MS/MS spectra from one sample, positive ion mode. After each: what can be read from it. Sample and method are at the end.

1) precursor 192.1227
91.0537,3 | 94.0284,3 | 105.0333,8 = C7H5O+ (loss of CH13NO3) | 105.0700,6 | 107.0483,4 | 113.0596,100 = C6H9O2+ (loss of C2H9NO2) | 133.0642,7 | 146.0587,4 | 147.0793,4 | 150.0910,6 | 174.0536,3 | 174.0911,29
Call: Likely formula C8H14O4 ([M+NH4]+, ion C8H18NO4+). Estimated probability 0.89. tR 2.0 min.
Candidates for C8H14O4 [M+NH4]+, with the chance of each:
- 2-(2-hydroxyethoxy)ethyl (E)-but-2-enoate, CC=CC(=O)OCCOCCO: 0.07
- 2-(2-hydroxyethoxy)ethyl 2-methylprop-2-enoate, C=C(C)C(=O)OCCOCCO: 0.05
- not listed: 0.88

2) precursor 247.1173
81.0449,12 | 81.0699,4 | 84.0807,9 | 85.0840,4 | 86.0964,5 | 89.0597,100 = C4H9O2+ | 98.0964,5 | 113.0596,53 = C6H9O2+ | 116.1068,4 | 120.0808,5 | 123.1167,5 = C9H15+ | 124.0869,16 | 133.0858,57 = C6H13O3+ | 159.0652,35 = C7H11O4+ (loss of C4H8O2) | 171.1263,5 | 217.1334,13 | 229.1330,5 | 247.1165,47 = precursor
Call: Best ion formula, uncertain: C11H19O6+. Estimated probability 0.60. tR 2.1 min.
Candidates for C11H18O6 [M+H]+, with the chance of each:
- O=C1CCCC(=O)OCCOCCOCCO1 (in silico): 0.09
- CC1CC(=O)OCCOCCOCCOC1=O (in silico): 0.03
- not listed: 0.88

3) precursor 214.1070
91.0542,100 = C7H7+ | 93.0698,5 = C7H9+ | 95.0490,6 = C6H7O+ | 109.0646,4 = C7H9O+ | 121.0647,5 = C8H9O+ (loss of C2H7NO3) | 137.0595,16 = C8H9O2+ (loss of C2H7NO2) | 141.0004,21 | 147.0440,25 = C9H7O2+ (loss of CH9NO2) | 151.0753,93 = C9H11O2+ (loss of CH5NO2) | 158.0269,11 | 179.1058,8 | 186.0907,4 | 197.0808,15 = C10H13O4+ (loss of NH3)
Call: Likely formula C10H12O4 ([M+NH4]+, ion C10H16NO4+). Estimated probability 0.89. tR 2.6 min.

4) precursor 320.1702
84.0808,5 = C5H10N+ | 84.9594,4 | 86.0963,5 = C5H12N+ | 89.0596,3 | 97.0648,73 = C6H9O+ | 105.0701,7 = C8H9+ | 110.0600,5 = C6H8NO+ | 113.0597,24 = C6H9O2+ | 120.0807,21 = C8H10N+ | 122.0958,5 = C8H12N+ | 133.0856,6 = C6H13O3+ | 138.0532,7 | 169.0869,4 | 173.1069,4 | 179.1179,8 | 274.1812,7 | 275.1482,100 = C13H23O6+ (loss of CH3NO) | 303.1459,4
Call: Best ion formula, uncertain: C14H26NO7+. Estimated probability 0.57. tR 2.6 min.

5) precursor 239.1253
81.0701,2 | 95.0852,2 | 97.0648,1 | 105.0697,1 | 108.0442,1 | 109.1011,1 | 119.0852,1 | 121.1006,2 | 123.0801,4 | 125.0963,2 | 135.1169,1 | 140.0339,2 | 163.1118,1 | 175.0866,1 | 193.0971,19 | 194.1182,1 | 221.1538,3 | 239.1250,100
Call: Best ion formula, uncertain: C11H20NaO4+. The call may need more than this one scan. tR 3.1 min.

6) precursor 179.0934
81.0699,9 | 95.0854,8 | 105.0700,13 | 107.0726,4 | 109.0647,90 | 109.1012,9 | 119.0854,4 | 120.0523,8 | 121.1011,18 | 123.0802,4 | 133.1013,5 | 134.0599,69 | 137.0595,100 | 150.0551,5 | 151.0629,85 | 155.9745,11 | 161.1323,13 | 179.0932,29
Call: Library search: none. No confident formula. Neutral losses: C2H4 to 151.0629. Fragments with one fitting formula: 121.1011 C9H13+, 109.1012 C8H13+, 109.0647 C7H9O+, 105.0700 C8H9+. tR 3.7 min.

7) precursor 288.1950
94.0651,4 = C6H8N+ | 95.0854,5 = C7H11+ | 106.0651,4 | 107.0853,3 | 109.1009,4 | 113.0597,6 = C6H9O2+ | 113.0958,5 = C7H13O+ | 114.0631,5 | 139.0750,8 = C8H11O2+ | 148.1120,100 = C10H14N+ | 149.1326,4 | 167.1425,7 = C11H19O+ | 271.2265,14 | 288.1967,10 = precursor
Call: Best ion formula, uncertain: C18H26NO2+. Estimated probability 0.89. tR 5.2 min.

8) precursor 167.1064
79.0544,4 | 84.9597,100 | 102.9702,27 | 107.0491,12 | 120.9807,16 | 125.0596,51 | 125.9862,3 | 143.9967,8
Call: Best ion formula, uncertain: C10H15O2+. The call may need more than this one scan. Much of the strong signal is not assigned to this ion. tR 5.2 min.

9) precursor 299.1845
81.0701,5 = C6H9+ | 95.0855,7 = C7H11+ | 109.1012,3 | 127.0753,100 = C7H11O2+ | 141.0909,7 = C8H13O2+ | 155.1067,10 = C9H15O2+ | 169.0857,11 = C9H13O3+ | 285.0277,4
Call: Best ion formula, uncertain: C16H27O5+. This ion alone may not settle the call. Estimated probability 0.76. tR 5.5 min.

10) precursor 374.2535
109.0647,8 = C7H9O+ | 127.0753,100 = C7H11O2+ | 155.1068,32 = C9H15O2+ | 181.0500,12 = C9H9O4+ | 333.2233,9
Call: Likely formula C19H32O6 ([M+NH4]+, ion C19H36NO6+). This scan alone may not settle the call. Estimated probability 0.79. tR 5.8 min.

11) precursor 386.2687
81.0700,5 = C6H9+ | 86.0965,24 = C5H12N+ | 95.0855,5 = C7H11+ | 109.1012,5 = C8H13+ | 131.0492,3 | 135.0440,100 = C8H7O2+ | 161.0597,16 = C10H9O2+ | 175.0754,6 = C11H11O2+ | 187.0753,3 | 264.2317,4 | 313.1791,37 = C20H25O3+ (loss of C4H11N) | 386.2688,40 = precursor
Call: [M+H]+ of C24H35NO3; a weak lead is CC(C)CNC(=O)C=CCCCCCCCCC=Cc1ccc2c(c1)OCO2 or something close to it. Estimated probability 0.53. tR 6.1 min.
Candidates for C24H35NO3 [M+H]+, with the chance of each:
- CC(C)CNC(=O)C=CCCCCCCCCC=Cc1ccc2c(c1)OCO2: 0.53
- not listed: 0.47

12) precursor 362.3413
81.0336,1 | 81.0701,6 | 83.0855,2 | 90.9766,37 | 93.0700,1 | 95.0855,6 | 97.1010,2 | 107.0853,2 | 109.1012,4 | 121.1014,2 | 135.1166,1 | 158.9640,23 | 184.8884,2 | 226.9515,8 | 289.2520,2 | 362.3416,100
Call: Best ion formula, uncertain: C24H44NO+. tR 7.2 min.

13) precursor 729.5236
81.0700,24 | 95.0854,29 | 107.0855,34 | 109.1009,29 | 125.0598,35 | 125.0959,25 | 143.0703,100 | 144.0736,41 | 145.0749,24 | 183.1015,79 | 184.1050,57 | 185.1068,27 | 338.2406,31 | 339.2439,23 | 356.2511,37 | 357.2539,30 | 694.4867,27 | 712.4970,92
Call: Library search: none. No confident formula. Neutral losses: NH3 to 712.4970, H2O + NH3 to 694.4867. Fragments with one fitting formula: 143.0703 C7H11O3+, 125.0959 C8H13O+, 125.0598 C7H9O2+, 109.1009 C8H13+, 107.0855 C8H11+, 95.0854 C7H11+, 81.0700 C6H9+. tR 7.5 min.

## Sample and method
Organism or sample type: Homo sapiens
Acquired on: Q Exactive
Run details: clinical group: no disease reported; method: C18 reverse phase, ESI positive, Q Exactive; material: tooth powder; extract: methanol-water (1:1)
Project: phase2 1000 teeth
Keywords: Teeth, Stains
